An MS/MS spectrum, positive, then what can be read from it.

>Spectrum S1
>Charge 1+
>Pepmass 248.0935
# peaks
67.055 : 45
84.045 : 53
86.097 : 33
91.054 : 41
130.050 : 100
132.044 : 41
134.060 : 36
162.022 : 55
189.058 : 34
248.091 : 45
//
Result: Ion C13H14NO4+, likely [M+H]+ of C13H13NO4; structure open. Retention time: 1.3 min.
Peak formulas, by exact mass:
67.055: C5H7+
84.045: C4H6NO+
91.054: C7H7+
130.050: C5H8NO3+
132.044: C8H6NO+
134.060: C8H8NO+
248.091: C13H14NO4+ (precursor)

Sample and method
Sample origin: Homo sapiens
Acquired on: Q Exactive
Material: urine
Clinical group: healthy
Method: C18 positive ESI, Q Exactive
Extract: methanol
Project: Amerindians UrbanizationGradient
